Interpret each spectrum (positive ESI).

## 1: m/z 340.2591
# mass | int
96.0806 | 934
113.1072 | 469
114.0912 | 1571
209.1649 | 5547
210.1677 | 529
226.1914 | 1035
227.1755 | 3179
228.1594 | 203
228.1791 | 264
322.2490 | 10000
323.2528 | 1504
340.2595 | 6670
[M+H]+ of C18H33N3O3, probably O=C1CCCCCNC(=O)CCCCCNC(=O)CCCCCN1. Likely class: Lactams. Retention 294 s.
Structure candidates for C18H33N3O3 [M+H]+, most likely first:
O=C1CCCCCNC(=O)CCCCCNC(=O)CCCCCN1: 75%
not listed: 25%
Annotated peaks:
96.0806 C6H10N+
113.1072 C6H13N2+
114.0912 C6H12NO+
209.1649 C12H21N2O+
226.1914 C12H24N3O+
227.1755 C12H23N2O2+
322.2490 C18H32N3O2+ (loss of H2O)
340.2595 precursor

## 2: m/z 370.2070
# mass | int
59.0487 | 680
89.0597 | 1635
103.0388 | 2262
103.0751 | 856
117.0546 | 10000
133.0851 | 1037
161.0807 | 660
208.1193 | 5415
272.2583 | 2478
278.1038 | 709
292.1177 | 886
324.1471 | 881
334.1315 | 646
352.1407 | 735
Ion C15H32NO9+, likely [M+NH4]+ of C15H28O9; structure open. This scan alone may not settle the call. Retention 325 s.
Annotated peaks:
59.0487 C3H7O+
89.0597 C4H9O2+
103.0388 C4H7O3+
103.0751 C5H11O2+
117.0546 C5H9O3+
133.0851 C6H13O3+
161.0807 C7H13O4+

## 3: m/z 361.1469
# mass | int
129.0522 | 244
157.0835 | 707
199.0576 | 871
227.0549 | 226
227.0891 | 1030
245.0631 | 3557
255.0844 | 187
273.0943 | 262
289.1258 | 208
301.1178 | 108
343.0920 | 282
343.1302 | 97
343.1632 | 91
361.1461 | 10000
Ion C14H26NaO9+, likely [M+Na]+ of C14H26O9; structure open. Retention 294 s.
Annotated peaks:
129.0522 C4H10NaO3+
157.0835 C6H14NaO3+
199.0576 C7H12NaO5+
227.0891 C9H16NaO5+
245.0631 C8H14NaO7+
255.0844 C10H16NaO6+
273.0943 C10H18NaO7+ (loss of C4H8O2)
289.1258 C11H22NaO7+ (loss of C3H4O2)
361.1461 precursor

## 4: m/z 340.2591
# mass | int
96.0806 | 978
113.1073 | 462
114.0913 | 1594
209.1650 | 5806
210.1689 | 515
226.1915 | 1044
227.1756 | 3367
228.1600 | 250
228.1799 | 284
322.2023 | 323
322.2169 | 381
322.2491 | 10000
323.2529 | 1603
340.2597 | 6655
[M+H]+ of C18H33N3O3, probably O=C1CCCCCNC(=O)CCCCCNC(=O)CCCCCN1. Likely class: Lactams. Retention 293 s.
Structure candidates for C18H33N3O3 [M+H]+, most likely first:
O=C1CCCCCNC(=O)CCCCCNC(=O)CCCCCN1: 75%
not listed: 25%
Annotated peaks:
96.0806 C6H10N+
113.1073 C6H13N2+
114.0913 C6H12NO+
209.1650 C12H21N2O+
226.1915 C12H24N3O+
227.1756 C12H23N2O2+
322.2491 C18H32N3O2+ (loss of H2O)
340.2597 precursor

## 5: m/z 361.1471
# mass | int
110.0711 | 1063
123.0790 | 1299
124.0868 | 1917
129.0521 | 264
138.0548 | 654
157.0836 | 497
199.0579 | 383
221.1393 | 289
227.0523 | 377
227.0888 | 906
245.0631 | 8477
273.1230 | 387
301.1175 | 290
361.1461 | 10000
Ion C14H26NaO9+, likely [M+Na]+ of C14H26O9; structure open. Retention 305 s.
Annotated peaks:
123.0790 C6H12NaO+
157.0836 C6H14NaO3+
199.0579 C7H12NaO5+
227.0523 C8H12NaO6+
227.0888 C9H16NaO5+
245.0631 C8H14NaO7+
361.1461 precursor

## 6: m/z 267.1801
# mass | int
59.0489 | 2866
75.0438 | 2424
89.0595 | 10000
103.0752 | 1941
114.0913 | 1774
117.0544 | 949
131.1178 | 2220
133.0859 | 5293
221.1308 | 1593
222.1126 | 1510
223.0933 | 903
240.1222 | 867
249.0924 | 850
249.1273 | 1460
Ion formula probably C12H27O6+. This scan alone may not settle the call. Retention 297 s.
Annotated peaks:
59.0489 C3H7O+
75.0438 C3H7O2+
89.0595 C4H9O2+
103.0752 C5H11O2+
117.0544 C5H9O3+
133.0859 C6H13O3+

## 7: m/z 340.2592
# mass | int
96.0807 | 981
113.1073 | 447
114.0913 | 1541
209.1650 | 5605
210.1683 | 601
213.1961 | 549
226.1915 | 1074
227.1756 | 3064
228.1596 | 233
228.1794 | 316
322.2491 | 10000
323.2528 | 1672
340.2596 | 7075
[M+H]+ of C18H33N3O3, probably O=C1CCCCCNC(=O)CCCCCNC(=O)CCCCCN1. Likely class: Lactams. Retention 302 s.
Structure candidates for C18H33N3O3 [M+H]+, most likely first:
O=C1CCCCCNC(=O)CCCCCNC(=O)CCCCCN1: 75%
not listed: 25%
Annotated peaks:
96.0807 C6H10N+
113.1073 C6H13N2+
114.0913 C6H12NO+
209.1650 C12H21N2O+
213.1961 C12H25N2O+
226.1915 C12H24N3O+
227.1756 C12H23N2O2+
322.2491 C18H32N3O2+ (loss of H2O)
340.2596 precursor

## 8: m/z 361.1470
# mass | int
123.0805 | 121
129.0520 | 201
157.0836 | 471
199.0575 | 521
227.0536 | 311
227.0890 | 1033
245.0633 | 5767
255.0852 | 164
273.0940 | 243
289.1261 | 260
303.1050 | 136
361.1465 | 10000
Ion C14H26NaO9+, likely [M+Na]+ of C14H26O9; structure open. Retention 301 s.
Annotated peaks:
157.0836 C6H14NaO3+
199.0575 C7H12NaO5+
227.0890 C9H16NaO5+
245.0633 C8H14NaO7+
273.0940 C10H18NaO7+ (loss of C4H8O2)
289.1261 C11H22NaO7+ (loss of C3H4O2)
361.1465 precursor

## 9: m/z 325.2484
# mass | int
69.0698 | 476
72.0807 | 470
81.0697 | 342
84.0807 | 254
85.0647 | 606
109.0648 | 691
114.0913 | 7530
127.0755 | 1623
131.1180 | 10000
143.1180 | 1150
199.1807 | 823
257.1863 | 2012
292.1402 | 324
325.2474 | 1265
Ion C18H33N2O3+, likely [M+H]+ of C18H32N2O3; structure open. Retention 317 s.
Annotated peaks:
69.0698 C5H9+
72.0807 C4H10N+
85.0647 C5H9O+
109.0648 C7H9O+
114.0913 C6H12NO+
127.0755 C7H11O2+
131.1180 C6H15N2O+
143.1180 C7H15N2O+
199.1807 C11H23N2O+
257.1863 C13H25N2O3+ (loss of C5H8)
325.2474 precursor

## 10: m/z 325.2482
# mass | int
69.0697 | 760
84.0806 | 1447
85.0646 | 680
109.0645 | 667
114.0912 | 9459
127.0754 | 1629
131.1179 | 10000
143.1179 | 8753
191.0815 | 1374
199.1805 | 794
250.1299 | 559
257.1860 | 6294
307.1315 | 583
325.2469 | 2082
Ion C18H33N2O3+, likely [M+H]+ of C18H32N2O3; structure open. Retention 306 s.
Annotated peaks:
69.0697 C5H9+
84.0806 C5H10N+
85.0646 C5H9O+
109.0645 C7H9O+
114.0912 C6H12NO+
127.0754 C7H11O2+
131.1179 C6H15N2O+
143.1179 C7H15N2O+
199.1805 C11H23N2O+
257.1860 C13H25N2O3+ (loss of C5H8)
325.2469 precursor

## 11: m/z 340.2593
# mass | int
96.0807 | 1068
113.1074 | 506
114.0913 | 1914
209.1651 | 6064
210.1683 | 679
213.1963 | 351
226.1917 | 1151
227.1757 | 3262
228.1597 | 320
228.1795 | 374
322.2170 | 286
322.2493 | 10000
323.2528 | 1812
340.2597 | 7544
[M+H]+ of C18H33N3O3, probably O=C1CCCCCNC(=O)CCCCCNC(=O)CCCCCN1. Likely class: Lactams. Retention 311 s.
Structure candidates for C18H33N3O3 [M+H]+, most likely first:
O=C1CCCCCNC(=O)CCCCCNC(=O)CCCCCN1: 74%
not listed: 26%
Annotated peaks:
96.0807 C6H10N+
113.1074 C6H13N2+
114.0913 C6H12NO+
209.1651 C12H21N2O+
226.1917 C12H24N3O+
227.1757 C12H23N2O2+
322.2493 C18H32N3O2+ (loss of H2O)
340.2597 precursor

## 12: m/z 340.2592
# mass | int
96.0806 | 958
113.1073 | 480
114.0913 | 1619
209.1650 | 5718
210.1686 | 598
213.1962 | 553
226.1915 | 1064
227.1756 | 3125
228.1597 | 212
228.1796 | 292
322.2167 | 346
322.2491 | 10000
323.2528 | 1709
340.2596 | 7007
[M+H]+ of C18H33N3O3, probably O=C1CCCCCNC(=O)CCCCCNC(=O)CCCCCN1. Likely class: Lactams. Retention 303 s.
Structure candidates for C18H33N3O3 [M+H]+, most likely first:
O=C1CCCCCNC(=O)CCCCCNC(=O)CCCCCN1: 74%
not listed: 26%
Annotated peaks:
96.0806 C6H10N+
113.1073 C6H13N2+
114.0913 C6H12NO+
209.1650 C12H21N2O+
213.1962 C12H25N2O+
226.1915 C12H24N3O+
227.1756 C12H23N2O2+
322.2491 C18H32N3O2+ (loss of H2O)
340.2596 precursor

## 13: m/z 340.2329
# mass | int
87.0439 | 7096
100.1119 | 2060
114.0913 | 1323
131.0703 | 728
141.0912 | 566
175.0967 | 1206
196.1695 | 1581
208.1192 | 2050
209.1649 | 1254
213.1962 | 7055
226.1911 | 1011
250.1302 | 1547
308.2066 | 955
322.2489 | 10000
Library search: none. No confident formula. By mass alone: 131.0703 C6H11O3+, 114.0913 C6H12NO+, 100.1119 C6H14N+, 87.0439 C4H7O2+. Retention 334 s.

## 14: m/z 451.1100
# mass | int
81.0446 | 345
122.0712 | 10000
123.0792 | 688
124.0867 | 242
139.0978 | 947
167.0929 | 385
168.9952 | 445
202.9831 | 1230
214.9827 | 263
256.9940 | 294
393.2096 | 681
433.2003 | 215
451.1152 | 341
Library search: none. Tentative formulas, best first: C19H23N4O5S2+ (score 0.57, explains 80%). If right, neutral C19H22N4O5S2, [M+H]+. Under C19H23N4O5S2+: peaks explained: 202.9831 C7H7O3S2+, 168.9952 C7H5O3S+, 139.0978 C6H11N4+, 122.0712 C6H8N3+. Retention 288 s.

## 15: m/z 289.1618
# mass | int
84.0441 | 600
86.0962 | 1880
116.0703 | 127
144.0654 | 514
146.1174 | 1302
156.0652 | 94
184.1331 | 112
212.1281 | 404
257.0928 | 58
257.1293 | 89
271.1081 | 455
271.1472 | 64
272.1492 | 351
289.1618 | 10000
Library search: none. No confident formula. By mass alone: 146.1174 C7H16NO2+, 116.0703 C5H10NO2+, 86.0962 C5H12N+, 84.0441 C4H6NO+. Retention 291 s.

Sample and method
Source given for the study: environmental samples
Instrument: Q Exactive
Preparation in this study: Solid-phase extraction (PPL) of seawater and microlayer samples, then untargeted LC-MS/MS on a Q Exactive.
Extract: solid-phase extraction (PPL)
Material: total organic matter
Setting: seaspray mesocosm
Project: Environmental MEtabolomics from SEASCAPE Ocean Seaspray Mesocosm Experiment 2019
